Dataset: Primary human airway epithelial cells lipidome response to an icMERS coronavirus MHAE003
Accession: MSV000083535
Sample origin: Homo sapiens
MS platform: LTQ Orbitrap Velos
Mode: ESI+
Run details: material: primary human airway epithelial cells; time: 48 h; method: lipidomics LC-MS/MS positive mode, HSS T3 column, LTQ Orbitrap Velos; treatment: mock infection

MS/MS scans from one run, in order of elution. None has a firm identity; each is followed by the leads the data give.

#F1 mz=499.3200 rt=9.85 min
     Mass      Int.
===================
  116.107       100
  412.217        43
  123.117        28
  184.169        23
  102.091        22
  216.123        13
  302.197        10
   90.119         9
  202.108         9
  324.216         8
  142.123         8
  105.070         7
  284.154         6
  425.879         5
By mass alone: 123.117 C9H15+, 105.070 C8H9+. Ranked ion formulas (unconfirmed): C26H47N2O5S+ (80% of fragment height). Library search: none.

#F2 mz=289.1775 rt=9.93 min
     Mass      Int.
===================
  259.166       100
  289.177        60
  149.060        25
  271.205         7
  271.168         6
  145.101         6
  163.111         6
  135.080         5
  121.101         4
Losses from the precursor: CH2O to 259.166. No formula scored well. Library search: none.

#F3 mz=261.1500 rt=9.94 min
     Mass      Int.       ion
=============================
  243.138       100 C16H19O2+ (H2O lost)
  261.148        99 C16H21O3+ (precursor)
  215.143        41 C15H19O+ (CH2O2 lost)
  185.177        16
  139.075         8 C8H11O2+
  128.107         7
  142.123         6
  201.127         6 C14H17O+ (C2H4O2 lost)
  189.091         6 C12H13O2+ (C4H8O lost)
  149.060         5 C9H9O2+
   98.073         5
  233.153         4 C15H21O2+ (CO lost)
  187.112         4 C13H15O+ (C3H6O2 lost)
C16H21O3+; most likely C16H20O3 as [M+H]+. No structure assigned. Estimated probability 0.83.
